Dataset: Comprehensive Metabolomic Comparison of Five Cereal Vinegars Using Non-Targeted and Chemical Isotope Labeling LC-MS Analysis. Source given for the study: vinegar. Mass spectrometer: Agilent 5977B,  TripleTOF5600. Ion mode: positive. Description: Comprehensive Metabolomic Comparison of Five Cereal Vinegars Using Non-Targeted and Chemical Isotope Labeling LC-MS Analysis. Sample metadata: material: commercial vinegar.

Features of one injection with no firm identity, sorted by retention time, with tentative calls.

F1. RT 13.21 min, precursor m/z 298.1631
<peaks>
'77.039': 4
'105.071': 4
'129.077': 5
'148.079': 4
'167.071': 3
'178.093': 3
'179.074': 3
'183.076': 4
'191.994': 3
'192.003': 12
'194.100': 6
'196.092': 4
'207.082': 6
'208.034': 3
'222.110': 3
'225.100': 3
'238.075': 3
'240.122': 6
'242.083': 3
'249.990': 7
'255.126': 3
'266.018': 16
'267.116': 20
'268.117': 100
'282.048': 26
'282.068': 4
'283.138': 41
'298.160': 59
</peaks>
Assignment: Ion formula probably C18H21N2O2+. What was isolated is the M+1 isotope of that ion.

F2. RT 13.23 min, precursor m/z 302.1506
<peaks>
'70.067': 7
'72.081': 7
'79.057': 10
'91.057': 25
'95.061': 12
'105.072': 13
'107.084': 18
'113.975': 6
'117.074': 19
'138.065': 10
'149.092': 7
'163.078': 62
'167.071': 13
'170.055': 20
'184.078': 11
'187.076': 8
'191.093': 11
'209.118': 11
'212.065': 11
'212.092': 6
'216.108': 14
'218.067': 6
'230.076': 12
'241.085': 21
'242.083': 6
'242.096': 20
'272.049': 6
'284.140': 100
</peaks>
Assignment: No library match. Formula: undetermined. Mass differences fit H2O to 284.140. Low-mass fragments fit 170.055 C6H8N3O3+, 95.061 C5H7N2+, 72.081 C4H10N+.

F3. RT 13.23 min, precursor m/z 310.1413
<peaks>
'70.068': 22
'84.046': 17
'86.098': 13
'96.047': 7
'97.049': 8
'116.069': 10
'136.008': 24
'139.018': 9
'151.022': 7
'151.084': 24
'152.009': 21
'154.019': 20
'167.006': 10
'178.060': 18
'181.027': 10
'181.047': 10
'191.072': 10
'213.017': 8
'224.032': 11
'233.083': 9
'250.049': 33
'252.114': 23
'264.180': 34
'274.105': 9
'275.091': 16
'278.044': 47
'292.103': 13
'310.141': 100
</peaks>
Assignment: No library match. Formula: undetermined. Low-mass fragments fit 86.098 C5H12N+, 84.046 C4H6NO+. Possible markers: 86.098 (leucine or isoleucine immonium), 84.046 (glutamate or glutamine fragment).
